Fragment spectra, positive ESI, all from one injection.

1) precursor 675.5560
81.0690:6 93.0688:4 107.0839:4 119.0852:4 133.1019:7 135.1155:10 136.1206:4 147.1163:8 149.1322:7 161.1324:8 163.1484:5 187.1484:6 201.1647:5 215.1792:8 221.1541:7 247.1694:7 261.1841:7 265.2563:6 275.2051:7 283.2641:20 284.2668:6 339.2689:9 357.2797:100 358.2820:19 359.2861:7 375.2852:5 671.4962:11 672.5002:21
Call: Likely formula C42H74O6 ([M+H]+, ion C42H75O6+). Observed at 455 s.

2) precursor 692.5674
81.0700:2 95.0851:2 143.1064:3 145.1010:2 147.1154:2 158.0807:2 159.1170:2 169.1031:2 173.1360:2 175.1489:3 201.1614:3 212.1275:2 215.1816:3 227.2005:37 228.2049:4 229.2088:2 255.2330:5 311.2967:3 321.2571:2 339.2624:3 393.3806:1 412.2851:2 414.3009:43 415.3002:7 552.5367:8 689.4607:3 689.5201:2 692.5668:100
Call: Small ions: 159.1170 C12H15+, 158.0807 C7H12NO3+, 143.1064 C8H15O2+. Observed at 457 s.

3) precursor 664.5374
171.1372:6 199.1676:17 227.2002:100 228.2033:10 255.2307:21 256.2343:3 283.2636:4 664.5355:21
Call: [M+NH4]+ of C36H70O9; a weak lead is CCCCCCCCCCCCCCCC(=O)OCCOCCOCCOCCOCCOCCOC(=O)CCCCCCC or something close to it. Observed at 458 s.
Structure candidates for C36H70O9 [M+NH4]+, most likely first: CCCCCCCCCCCCCCCC(=O)OCCOCCOCCOCCOCCOCCOC(=O)CCCCCCC (0.26); CCCCCCCCCCCC(=O)OCCOCCOCCOCCOCCOCCOC(=O)CCCCCCCCCCC (0.26); CCCCCCCCCCCCCC(=O)OCCOCCOCCOCCOCCOCCOC(=O)CCCCCCCCC (in silico) (0.04); none of these (0.44)
Assigned peaks: 171.1372 = C10H19O2+; 227.2002 = C14H27O2+; 255.2307 = C16H31O2+; 664.5355 = precursor

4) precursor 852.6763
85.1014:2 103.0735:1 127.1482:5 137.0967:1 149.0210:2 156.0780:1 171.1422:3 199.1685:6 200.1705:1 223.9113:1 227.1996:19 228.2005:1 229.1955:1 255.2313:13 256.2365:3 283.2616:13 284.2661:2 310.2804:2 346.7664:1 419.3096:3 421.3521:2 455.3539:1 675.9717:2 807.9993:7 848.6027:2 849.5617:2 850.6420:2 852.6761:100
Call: Small ions: 127.1482 C9H19+, 85.1014 C6H13+. Observed at 463 s.

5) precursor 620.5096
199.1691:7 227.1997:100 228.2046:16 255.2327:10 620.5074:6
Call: [M+NH4]+ of C34H66O8; a weak lead is CCCCCCCCCCCC(=O)OCCOCCOCCOCCOCCOC(=O)CCCCCCCCCCC or something close to it. Likely class: Fatty Acyls. Observed at 467 s.
Structure candidates for C34H66O8 [M+NH4]+, most likely first: CCCCCCCCCCCC(=O)OCCOCCOCCOCCOCCOC(=O)CCCCCCCCCCC (0.57); none of these (0.43)
Assigned peaks: 199.1691 = C12H23O2+; 227.1997 = C14H27O2+; 620.5074 = precursor

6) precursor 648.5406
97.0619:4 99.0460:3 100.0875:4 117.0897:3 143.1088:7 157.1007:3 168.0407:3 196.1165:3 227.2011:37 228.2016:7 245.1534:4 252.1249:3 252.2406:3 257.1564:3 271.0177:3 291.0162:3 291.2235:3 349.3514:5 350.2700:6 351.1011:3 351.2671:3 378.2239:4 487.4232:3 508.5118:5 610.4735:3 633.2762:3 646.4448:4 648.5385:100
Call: Small ions: 157.1007 C12H13+. Observed at 468 s.

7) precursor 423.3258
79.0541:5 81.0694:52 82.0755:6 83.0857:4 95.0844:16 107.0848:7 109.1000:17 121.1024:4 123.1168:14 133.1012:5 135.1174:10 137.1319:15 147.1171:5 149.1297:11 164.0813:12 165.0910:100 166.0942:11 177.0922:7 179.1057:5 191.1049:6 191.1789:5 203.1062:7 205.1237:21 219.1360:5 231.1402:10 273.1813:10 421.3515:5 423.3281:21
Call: Ion formula C29H43O2+; adduct and structure open. This scan alone may not settle the call. Observed at 474 s.
Structure candidates, most likely first: Vatiquinone, CC(C)=CCCC(C)=CCCC(C)=CCCC(C)(O)CCC1=C(C)C(=O)C(C)=C(C)C1=O as [M+H-H2O]+ (0.42); CC(C)=CCCC(C)=CC=CC(C)=CCCC1(C)CCc2c(C)c(O)c(C)c(C)c2O1 as [M+H]+ (0.12); none of these (0.46)
Assigned peaks: 79.0541 = C6H7+; 81.0694 = C6H9+; 83.0857 = C6H11+; 95.0844 = C7H11+; 107.0848 = C8H11+; 123.1168 = C9H15+; 133.1012 = C10H13+; 135.1174 = C10H15+; 137.1319 = C10H17+; 147.1171 = C11H15+; 165.0910 = C10H13O2+; 179.1057 = C11H15O2+; 191.1789 = C14H23+; 203.1062 = C13H15O2+; 423.3281 = precursor

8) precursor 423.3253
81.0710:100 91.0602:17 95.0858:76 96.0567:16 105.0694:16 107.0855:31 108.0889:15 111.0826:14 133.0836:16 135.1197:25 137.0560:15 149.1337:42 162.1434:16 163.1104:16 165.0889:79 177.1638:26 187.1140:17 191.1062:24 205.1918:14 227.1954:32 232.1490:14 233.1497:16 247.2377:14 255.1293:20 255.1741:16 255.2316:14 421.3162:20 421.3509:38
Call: Tentative composition C29H43O2+. Observed at 476 s.

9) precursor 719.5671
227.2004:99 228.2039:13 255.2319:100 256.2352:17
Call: Candidate ion formulas, none certain: C40H79O10+, score 0.34; C39H80N2O7P+, score 0.09. Observed at 477 s.

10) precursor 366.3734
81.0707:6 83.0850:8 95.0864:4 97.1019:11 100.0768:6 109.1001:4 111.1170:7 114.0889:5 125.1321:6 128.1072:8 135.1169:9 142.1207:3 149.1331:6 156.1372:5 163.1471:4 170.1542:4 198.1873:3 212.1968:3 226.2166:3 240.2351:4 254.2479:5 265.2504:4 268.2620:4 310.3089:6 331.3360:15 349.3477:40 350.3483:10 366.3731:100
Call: Ion formula C24H48NO+; adduct and structure open. This scan alone may not settle the call. Observed at 481 s.
Assigned peaks: 81.0707 = C6H9+; 83.0850 = C6H11+; 97.1019 = C7H13+; 109.1001 = C8H13+; 111.1170 = C8H15+; 125.1321 = C9H17+; 128.1072 = C7H14NO+; 135.1169 = C10H15+; 149.1331 = C11H17+; 156.1372 = C9H18NO+; 163.1471 = C12H19+; 170.1542 = C10H20NO+; 226.2166 = C14H28NO+; 254.2479 = C16H32NO+; 268.2620 = C17H34NO+ (C7H14 lost); 310.3089 = C20H40NO+ (C4H8 lost); 331.3360 = C24H43+ (H2O + NH3 lost); 366.3731 = precursor

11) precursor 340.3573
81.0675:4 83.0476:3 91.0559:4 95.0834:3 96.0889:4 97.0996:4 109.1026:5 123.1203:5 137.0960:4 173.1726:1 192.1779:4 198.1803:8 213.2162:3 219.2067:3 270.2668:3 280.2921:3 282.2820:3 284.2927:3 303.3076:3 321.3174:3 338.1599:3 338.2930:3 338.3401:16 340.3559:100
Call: Tentative composition C22H46NO+. Observed at 484 s.

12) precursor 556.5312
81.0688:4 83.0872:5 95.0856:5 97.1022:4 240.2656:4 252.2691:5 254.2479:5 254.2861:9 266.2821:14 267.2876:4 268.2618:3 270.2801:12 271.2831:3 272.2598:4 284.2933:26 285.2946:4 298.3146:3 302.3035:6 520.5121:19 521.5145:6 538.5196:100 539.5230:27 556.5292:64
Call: Likely formula C34H69NO4 ([M+H]+, ion C34H70NO4+). Likely class: Sphingolipids. This scan alone may not settle the call. Observed at 485 s.
Assigned peaks: 95.0856 = C7H11+; 252.2691 = C17H34N+; 254.2479 = C16H32NO+; 284.2933 = C18H38NO+; 538.5196 = C34H68NO3+ (H2O lost); 556.5292 = precursor

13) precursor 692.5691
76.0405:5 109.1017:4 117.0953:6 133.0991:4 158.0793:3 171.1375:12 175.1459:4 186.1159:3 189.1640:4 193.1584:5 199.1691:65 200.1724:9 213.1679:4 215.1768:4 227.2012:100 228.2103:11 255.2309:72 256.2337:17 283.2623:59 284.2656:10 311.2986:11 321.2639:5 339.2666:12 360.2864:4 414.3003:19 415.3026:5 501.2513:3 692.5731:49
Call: Likely formula C38H74O9 ([M+NH4]+, ion C38H78NO9+). Observed at 490 s.
Structure candidates for C38H74O9 [M+NH4]+, most likely first: CCCCCCCCCCCCCC(=O)OCCOCCOCCOCCOCCOCCOC(=O)CCCCCCCCCCC (in silico) (0.22); none of these (0.78)
Assigned peaks: 171.1375 = C10H19O2+; 189.1640 = C14H21+; 193.1584 = C13H21O+; 199.1691 = C12H23O2+; 255.2309 = C16H31O2+; 283.2623 = C18H35O2+; 321.2639 = C17H37O5+; 339.2666 = C24H35O+; 692.5731 = precursor

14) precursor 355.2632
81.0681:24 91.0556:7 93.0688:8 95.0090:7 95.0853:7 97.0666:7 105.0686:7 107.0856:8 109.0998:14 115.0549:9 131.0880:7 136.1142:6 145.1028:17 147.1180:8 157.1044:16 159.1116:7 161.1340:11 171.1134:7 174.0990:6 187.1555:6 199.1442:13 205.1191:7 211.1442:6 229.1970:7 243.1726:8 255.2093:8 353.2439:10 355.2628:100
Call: Tentative composition C24H35O2+. Observed at 492 s.

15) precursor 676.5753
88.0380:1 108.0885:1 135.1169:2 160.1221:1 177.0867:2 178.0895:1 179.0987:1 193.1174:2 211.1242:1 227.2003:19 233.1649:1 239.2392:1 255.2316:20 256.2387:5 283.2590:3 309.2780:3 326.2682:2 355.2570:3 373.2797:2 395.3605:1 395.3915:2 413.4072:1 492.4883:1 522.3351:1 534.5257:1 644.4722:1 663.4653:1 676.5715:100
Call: Small ions: 135.1169 C10H15+. Observed at 497 s.

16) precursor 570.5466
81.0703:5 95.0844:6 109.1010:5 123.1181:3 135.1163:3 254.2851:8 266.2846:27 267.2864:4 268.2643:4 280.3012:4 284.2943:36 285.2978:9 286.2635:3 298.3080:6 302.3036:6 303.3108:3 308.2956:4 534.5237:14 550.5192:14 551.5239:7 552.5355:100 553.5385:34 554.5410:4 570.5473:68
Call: A weak lead: Cer 35:0;O3, C35H71NO4, [M+H]+. Observed at 500 s.
Assigned peaks: 81.0703 = C6H9+; 95.0844 = C7H11+; 109.1010 = C8H13+; 266.2846 = C18H36N+; 284.2943 = C18H38NO+; 302.3036 = C18H40NO2+; 534.5237 = C35H68NO2+ (2 H2O lost); 552.5355 = C35H70NO3+ (H2O lost); 570.5473 = precursor

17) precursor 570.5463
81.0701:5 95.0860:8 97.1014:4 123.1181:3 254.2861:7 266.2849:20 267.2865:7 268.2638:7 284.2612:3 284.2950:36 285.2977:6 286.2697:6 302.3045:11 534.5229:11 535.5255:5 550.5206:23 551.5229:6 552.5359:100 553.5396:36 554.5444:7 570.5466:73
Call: A weak lead: Cer 35:0;O3, C35H71NO4, [M+H]+. Observed at 501 s.
Assigned peaks: 81.0701 = C6H9+; 95.0860 = C7H11+; 97.1014 = C7H13+; 268.2638 = C17H34NO+; 284.2950 = C18H38NO+; 302.3045 = C18H40NO2+; 534.5229 = C35H68NO2+ (2 H2O lost); 552.5359 = C35H70NO3+ (H2O lost); 570.5466 = precursor

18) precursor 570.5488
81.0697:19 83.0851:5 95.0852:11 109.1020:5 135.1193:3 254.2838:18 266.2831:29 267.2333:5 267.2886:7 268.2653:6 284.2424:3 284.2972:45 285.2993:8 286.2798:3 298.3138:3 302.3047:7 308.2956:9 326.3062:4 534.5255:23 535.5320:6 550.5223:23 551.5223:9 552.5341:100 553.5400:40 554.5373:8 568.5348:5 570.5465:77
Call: Small ions: 95.0852 C7H11+, 83.0851 C6H11+, 81.0697 C6H9+. Observed at 502 s.

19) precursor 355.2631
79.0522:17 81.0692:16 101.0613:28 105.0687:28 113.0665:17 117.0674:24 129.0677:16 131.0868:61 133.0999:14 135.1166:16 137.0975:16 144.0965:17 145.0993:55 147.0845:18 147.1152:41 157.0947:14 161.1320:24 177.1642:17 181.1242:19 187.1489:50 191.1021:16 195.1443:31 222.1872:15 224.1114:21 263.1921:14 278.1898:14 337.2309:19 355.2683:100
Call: Small ions: 161.1320 C12H17+, 135.1166 C10H15+, 81.0692 C6H9+. Observed at 505 s.

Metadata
Sample origin: Homo sapiens
Acquired on: maXis
Study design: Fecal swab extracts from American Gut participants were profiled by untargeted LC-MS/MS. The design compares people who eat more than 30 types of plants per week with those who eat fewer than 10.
Material: feces (swab extract)
Extract: 90% ethanol-water
Dataset: AMG Veg 500 09222016
MassIVE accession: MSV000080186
